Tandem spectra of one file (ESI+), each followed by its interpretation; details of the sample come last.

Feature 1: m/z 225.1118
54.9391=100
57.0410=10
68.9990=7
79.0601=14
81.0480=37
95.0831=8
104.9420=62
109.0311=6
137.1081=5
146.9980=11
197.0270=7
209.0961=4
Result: Composition C12H17O4+; not identified further. A better scan would help confirm this. Observed at 34.1 min.

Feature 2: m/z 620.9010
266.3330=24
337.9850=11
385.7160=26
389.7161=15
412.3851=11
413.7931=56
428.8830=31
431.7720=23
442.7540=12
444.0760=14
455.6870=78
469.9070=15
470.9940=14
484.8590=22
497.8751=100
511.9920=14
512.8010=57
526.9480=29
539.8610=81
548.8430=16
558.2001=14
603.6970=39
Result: Likely inorganic or metal-containing ion. (p = 0.65). Observed at 34.0 min.

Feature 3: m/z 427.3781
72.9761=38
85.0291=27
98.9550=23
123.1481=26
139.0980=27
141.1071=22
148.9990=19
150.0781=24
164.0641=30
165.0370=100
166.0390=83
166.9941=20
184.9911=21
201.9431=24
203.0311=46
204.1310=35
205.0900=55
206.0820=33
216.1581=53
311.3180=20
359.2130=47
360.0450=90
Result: Composition C26H51O4+; not identified further. A better scan would help confirm this. Much of the strong signal is not assigned to this ion. Observed at 34.1 min.

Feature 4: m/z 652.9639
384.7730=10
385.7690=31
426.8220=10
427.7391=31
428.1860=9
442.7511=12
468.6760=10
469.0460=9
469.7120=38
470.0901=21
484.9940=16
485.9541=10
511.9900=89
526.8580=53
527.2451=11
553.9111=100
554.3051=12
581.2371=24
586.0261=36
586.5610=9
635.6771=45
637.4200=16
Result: Likely inorganic or metal-containing ion. A better scan would help confirm this. (p = 0.78). Observed at 34.1 min.

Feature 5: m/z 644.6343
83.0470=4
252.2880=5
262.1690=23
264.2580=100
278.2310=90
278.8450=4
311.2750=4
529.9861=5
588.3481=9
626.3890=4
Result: Composition C43H82NO2+; not identified further. A better scan would help confirm this. Observed at 34.1 min.

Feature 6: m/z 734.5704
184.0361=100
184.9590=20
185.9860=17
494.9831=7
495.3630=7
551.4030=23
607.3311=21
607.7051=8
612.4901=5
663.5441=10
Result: Best ion formula, uncertain: C40H81NO8P+. Class: Glycerophospholipids. (p = 0.85). Observed at 34.1 min.
Peaks: 184.0361 C4H11NO5P+

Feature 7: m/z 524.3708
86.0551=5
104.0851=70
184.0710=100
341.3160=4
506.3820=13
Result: Composition C26H55NO7P+; not identified further. A better scan would help confirm this. Observed at 34.1 min.

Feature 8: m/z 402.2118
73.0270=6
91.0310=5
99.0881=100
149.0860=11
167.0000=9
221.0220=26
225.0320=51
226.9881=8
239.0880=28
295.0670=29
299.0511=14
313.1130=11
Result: Likely siloxane background ion. A better scan would help confirm this. (p = 0.93). Observed at 34.1 min.

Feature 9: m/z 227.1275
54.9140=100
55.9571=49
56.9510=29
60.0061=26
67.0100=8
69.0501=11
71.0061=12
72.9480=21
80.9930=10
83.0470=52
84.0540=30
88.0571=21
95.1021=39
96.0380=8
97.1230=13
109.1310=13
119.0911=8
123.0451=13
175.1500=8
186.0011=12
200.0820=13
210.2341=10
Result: Composition C12H19O4+; not identified further. A better scan would help confirm this. Much of the strong signal is not assigned to this ion. Observed at 34.1 min.

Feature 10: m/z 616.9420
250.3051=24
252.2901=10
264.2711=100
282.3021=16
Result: Likely inorganic or metal-containing ion. A better scan would help confirm this. (p = 0.78). Observed at 34.1 min.

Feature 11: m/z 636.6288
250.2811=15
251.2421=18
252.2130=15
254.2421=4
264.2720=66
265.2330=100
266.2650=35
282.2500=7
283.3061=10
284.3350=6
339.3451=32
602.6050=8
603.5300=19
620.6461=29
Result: Best ion formula, uncertain: C41H82NO3+. Much of the strong signal is not assigned to this ion. Observed at 34.1 min.

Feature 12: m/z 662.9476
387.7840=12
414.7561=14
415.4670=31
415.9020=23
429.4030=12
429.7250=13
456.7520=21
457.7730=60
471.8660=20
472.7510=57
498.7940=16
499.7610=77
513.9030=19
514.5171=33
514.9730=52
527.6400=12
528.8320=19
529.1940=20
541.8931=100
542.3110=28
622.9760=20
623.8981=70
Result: Likely inorganic or metal-containing ion. (p = 0.65). Observed at 34.1 min.

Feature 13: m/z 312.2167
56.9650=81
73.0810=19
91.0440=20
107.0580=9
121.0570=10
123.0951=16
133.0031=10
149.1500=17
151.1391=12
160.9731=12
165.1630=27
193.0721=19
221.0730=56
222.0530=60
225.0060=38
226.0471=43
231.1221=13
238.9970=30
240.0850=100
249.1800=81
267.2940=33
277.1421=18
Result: Best ion formula, uncertain: C17H30NO4+. Much of the strong signal is not assigned to this ion. Observed at 34.1 min.

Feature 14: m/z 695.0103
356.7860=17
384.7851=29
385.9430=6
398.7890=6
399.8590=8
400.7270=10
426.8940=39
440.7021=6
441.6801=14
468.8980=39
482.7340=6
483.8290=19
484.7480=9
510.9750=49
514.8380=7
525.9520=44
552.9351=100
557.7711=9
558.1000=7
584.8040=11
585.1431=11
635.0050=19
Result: Likely inorganic or metal-containing ion. (p = 0.65). Observed at 34.1 min.

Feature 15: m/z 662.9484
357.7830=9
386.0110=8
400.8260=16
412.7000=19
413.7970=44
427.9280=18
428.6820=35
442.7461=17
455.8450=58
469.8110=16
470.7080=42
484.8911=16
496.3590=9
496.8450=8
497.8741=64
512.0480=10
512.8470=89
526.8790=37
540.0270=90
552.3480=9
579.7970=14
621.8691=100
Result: Likely inorganic or metal-containing ion. (p = 0.65). Observed at 34.1 min.

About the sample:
Source: Homo sapiens
Mass spectrometer: Orbitrap Eclipse
Material: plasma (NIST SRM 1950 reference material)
Method: MS/MS in quadrupole linear ion trap
Project: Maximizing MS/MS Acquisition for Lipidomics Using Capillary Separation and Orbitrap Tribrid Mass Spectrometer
Tags: lipidomics, nanoLC, tribrid instrument
